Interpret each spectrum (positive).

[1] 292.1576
strong (>30%): 292.1578 [precursor] 228.1592 [C12H22NO3+] 166.0519 [C5H12NO3S+]
medium (5-30%): 274.1457 [C13H24NO3S+] 248.0789 229.1665 182.1555 182.1364 152.1413 149.0288 [C8H7NS+•] 127.1120 [C8H15O+] 75.0250
weak (<5%): 275.1513 249.0805 219.1358 195.0607 183.1595 166.1320
-> Ion C13H26NO4S+, likely [M+H]+ of C13H25NO4S; structure open. Retention time: 3.8 min.
Candidates for C13H25NO4S [M+H]+, with the chance of each: CCCCCCCC(=O)NC(CCS(C)=O)C(=O)O (in silico) 0.21; other 0.79

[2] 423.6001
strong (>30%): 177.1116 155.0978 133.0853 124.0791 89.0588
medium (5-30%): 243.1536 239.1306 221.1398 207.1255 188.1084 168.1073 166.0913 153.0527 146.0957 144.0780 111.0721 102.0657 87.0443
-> By mass alone: 146.0957 C10H12N+, 133.0853 C6H13O3+, 102.0657 C3H8N3O+, 89.0588 C4H9O2+, 87.0443 C4H7O2+. Possible markers: 133.0853 (polyethylene glycol unit), 89.0588 (polyethylene glycol unit). Retention time: 3.8 min.

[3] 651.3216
strong (>30%): 648.8661 648.3657 193.0490 [C10H9O4+] 177.1112 [C8H17O4+] 133.0863 [C6H13O3+] 89.0585 [C4H9O2+]
medium (5-30%): 651.3232 [precursor] 649.3674 641.8955 309.1955 221.1380 [C10H21O5+] 199.1257 194.0532 175.0939 149.0238 [C8H5O3+] 124.0818 102.0667 87.0415
-> Ion formula probably C30H51O15+. This ion alone may not settle the call. Retention time: 3.8 min.

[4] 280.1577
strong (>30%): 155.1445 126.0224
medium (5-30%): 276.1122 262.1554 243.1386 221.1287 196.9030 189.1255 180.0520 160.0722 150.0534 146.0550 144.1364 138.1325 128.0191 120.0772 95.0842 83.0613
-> Likely Tau-C10:0, CCCCCCCCCC(=O)NCCS(=O)(=O)O or a close isomer (C12H25NO4S, [M+H]+). Retention time: 4.1 min.

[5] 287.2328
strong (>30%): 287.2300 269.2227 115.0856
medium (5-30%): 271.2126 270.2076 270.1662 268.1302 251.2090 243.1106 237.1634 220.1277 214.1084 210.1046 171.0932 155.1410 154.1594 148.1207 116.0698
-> By mass alone: 116.0698 C5H10NO2+, 115.0856 C5H11N2O+. Retention time: 4.2 min.

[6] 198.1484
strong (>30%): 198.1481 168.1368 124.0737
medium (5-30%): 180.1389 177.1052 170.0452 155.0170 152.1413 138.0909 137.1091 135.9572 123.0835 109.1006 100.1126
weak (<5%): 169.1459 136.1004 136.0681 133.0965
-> Ion formula probably C11H20NO2+. Retention time: 4.3 min.

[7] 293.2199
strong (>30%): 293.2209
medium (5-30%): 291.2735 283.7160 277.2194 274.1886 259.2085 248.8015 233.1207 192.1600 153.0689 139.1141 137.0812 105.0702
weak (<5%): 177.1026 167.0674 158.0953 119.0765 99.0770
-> Unassigned. Retention time: 4.4 min.

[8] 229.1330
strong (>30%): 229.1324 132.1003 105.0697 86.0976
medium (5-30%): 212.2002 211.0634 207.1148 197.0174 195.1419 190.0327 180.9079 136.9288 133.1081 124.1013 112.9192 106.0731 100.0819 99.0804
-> By mass alone: 105.0697 C8H9+, 99.0804 C6H11O+. Retention time: 4.4 min.

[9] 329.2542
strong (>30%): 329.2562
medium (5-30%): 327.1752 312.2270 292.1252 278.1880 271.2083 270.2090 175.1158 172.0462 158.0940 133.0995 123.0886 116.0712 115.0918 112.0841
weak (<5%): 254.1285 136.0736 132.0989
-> Losses from the precursor: NH3 to 312.2270. Retention time: 4.4 min.

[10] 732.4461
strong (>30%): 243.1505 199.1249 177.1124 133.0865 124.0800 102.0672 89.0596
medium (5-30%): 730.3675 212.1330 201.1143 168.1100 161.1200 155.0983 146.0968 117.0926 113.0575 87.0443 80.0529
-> By mass alone: 89.0596 C4H9O2+, 87.0443 C4H7O2+. Possible markers: 89.0596 (polyethylene glycol unit). Retention time: 4.4 min.

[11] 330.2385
strong (>30%): 313.2119 159.0757
medium (5-30%): 315.2172 314.2177 312.2381 269.2245 188.9172 155.1427 113.0715
weak (<5%): 323.1147 313.1207 305.9824 270.2274 264.1602 204.0649 173.1773 115.0919 111.1189
-> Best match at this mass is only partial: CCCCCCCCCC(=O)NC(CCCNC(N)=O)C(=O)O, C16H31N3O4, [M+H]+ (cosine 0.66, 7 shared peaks). Ranked ion formulas (unconfirmed): C16H32N3O4+ (score 0.96, explains 46%). If right, neutral C16H31N3O4, [M+H]+. If C16H32N3O4+: assigned ions: 313.2119 C16H29N2O4+, 159.0757 C6H11N2O3+, 155.1427 C10H19O+, 113.0715 C5H9N2O+. Losses from the precursor: NH3 to 313.2119. Retention time: 4.5 min.

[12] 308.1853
strong (>30%): 182.0805 [C9H12NO3+] 136.0757
medium (5-30%): 261.0158 165.0563 [C12H7N+•] 137.0767 123.0410
weak (<5%): 306.2654 306.1305 256.1909 231.0943 221.9875 219.9865 203.0282 159.0287 147.0447 141.9753 127.1059 109.1027
-> Ion formula probably C17H26NO4+. This ion alone may not settle the call. Retention time: 4.5 min.

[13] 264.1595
strong (>30%): 166.0859 [C9H12NO2+] 120.0796 [C8H10N+]
medium (5-30%): 218.1495 204.1724 197.1117 167.0987 166.0487 [C8H8NO3+] 164.9117 163.1247 149.0617 144.0925 140.1045 136.9348 111.0800 [C7H11O+] 99.0812 80.9455
weak (<5%): 229.9155 169.9341
-> Ion C15H22NO3+, likely [M+H]+ of C15H21NO3; structure open. This scan alone may not settle the call. Retention time: 4.5 min.

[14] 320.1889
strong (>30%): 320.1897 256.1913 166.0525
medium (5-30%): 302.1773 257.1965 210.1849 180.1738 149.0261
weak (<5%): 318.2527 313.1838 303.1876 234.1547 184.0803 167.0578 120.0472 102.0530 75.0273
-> Ion C15H30NO4S+, likely [M+H]+ of C15H29NO4S; structure open. Retention time: 4.5 min.

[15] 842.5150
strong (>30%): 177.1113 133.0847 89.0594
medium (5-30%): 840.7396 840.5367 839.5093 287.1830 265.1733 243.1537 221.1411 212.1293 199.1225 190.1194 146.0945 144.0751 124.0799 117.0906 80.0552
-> By mass alone: 117.0906 C6H13O2+, 89.0594 C4H9O2+. Possible markers: 89.0594 (polyethylene glycol unit). Retention time: 4.5 min.

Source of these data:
Species: Homo sapiens
Mass spectrometer: maXis
Study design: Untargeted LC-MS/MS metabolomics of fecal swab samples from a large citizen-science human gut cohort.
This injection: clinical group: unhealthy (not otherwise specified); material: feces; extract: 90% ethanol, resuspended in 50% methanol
Study: AmericanGut3K dataset
Repository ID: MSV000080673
